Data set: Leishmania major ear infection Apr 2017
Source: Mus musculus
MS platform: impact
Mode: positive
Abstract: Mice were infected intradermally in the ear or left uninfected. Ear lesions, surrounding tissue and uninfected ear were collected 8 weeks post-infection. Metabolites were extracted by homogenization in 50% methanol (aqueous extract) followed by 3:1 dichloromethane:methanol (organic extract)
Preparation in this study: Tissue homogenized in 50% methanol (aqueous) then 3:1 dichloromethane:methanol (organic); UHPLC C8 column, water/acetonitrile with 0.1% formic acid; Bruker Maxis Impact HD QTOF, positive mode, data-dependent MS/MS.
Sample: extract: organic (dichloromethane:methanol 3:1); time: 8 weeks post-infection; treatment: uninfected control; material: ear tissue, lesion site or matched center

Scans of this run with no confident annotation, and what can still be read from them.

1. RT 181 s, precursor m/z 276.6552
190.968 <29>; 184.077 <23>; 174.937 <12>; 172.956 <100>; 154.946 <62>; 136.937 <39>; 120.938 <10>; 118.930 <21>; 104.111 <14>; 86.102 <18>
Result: Likely inorganic or metal-containing ion. This scan alone may not settle the call. Confidence 0.78.

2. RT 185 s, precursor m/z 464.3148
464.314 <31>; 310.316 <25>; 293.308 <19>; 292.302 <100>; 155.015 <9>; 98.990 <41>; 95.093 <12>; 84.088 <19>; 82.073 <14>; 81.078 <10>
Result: Probably LPE O-18:2, C23H46NO6P, as [M+H]+.

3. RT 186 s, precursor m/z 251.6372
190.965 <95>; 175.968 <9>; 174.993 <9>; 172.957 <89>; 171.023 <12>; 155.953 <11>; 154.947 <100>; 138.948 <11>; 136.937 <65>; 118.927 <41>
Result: Likely inorganic or metal-containing ion. Confidence 0.80.

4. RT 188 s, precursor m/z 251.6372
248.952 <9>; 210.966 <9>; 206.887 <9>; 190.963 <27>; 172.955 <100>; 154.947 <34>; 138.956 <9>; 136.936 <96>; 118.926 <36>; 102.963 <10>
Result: Likely inorganic or metal-containing ion. Confidence 0.80.

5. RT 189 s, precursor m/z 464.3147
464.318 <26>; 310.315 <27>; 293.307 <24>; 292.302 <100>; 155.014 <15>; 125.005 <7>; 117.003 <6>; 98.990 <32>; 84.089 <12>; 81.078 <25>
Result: Probably LPE O-18:2, C23H46NO6P, as [M+H]+. Confidence 0.77.
Peaks: 292.302 = C20H38N+; 310.315 = C20H40NO+; 464.318 = C23H47NO6P+ (precursor)

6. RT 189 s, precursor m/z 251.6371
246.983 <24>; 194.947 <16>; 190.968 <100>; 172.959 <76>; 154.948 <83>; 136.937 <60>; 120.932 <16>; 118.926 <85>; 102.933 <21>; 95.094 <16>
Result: Likely inorganic or metal-containing ion. This scan alone may not settle the call. Confidence 0.78.

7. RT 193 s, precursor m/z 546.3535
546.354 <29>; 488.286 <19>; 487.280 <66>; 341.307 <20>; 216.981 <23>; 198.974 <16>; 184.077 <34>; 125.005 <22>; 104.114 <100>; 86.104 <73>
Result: Ion formula probably C26H54NNaO7P+.

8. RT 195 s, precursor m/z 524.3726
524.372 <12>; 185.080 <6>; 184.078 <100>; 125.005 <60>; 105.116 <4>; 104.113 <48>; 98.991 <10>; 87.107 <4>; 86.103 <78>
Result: The ion is C26H55NO7P+. This scan alone may not settle the call. Much of the strong signal is not assigned to this ion.

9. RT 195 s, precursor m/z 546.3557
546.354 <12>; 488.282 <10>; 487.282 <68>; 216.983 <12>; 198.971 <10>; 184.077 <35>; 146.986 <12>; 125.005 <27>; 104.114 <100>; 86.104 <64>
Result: Ion formula probably C28H53NO7P+. Much of the strong signal is not assigned to this ion.

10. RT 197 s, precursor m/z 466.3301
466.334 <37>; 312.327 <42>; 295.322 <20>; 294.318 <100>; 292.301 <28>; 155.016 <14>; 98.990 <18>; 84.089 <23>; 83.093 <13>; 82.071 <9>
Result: A weak lead: LPE O-18:1, C23H48NO6P, [M+H]+. Confidence 0.58.
Peaks: 292.301 = C20H38N+; 294.318 = C20H40N+; 312.327 = C20H42NO+; 466.334 = C23H49NO6P+ (precursor)

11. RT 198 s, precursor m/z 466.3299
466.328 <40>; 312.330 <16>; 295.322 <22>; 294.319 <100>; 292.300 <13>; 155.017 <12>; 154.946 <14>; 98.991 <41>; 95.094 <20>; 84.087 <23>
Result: Probably LPE O-18:1, C23H48NO6P, as [M+H]+. Confidence 0.75.
Peaks: 292.300 = C20H38N+; 294.319 = C20H40N+; 312.330 = C20H42NO+; 466.328 = C23H49NO6P+ (precursor)

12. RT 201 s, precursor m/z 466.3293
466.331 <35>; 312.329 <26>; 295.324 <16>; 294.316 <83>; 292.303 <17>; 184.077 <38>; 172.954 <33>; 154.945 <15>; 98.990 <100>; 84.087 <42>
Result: Ion formula probably C23H49NO6P+. Much of the strong signal is not assigned to this ion.

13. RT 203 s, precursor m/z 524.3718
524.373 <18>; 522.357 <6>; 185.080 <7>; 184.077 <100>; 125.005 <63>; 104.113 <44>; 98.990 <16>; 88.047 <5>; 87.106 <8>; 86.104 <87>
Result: The ion is C26H55NO7P+. This scan alone may not settle the call. Much of the strong signal is not assigned to this ion.

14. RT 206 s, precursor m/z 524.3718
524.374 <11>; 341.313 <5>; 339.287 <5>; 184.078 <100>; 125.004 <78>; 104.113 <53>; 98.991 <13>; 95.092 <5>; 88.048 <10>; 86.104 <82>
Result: The ion is C26H55NO7P+. Class: Glycerophospholipids. This scan alone may not settle the call. Confidence 0.97.
Peaks: 184.078 = C12H10NO+; 524.374 = C26H55NO7P+ (precursor)

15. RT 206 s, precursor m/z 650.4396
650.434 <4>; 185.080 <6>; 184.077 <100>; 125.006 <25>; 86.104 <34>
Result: A weak lead: PC 25:1;O, C33H64NO9P, [M+H]+. Confidence 0.54.
Peaks: 184.077 = C12H10NO+
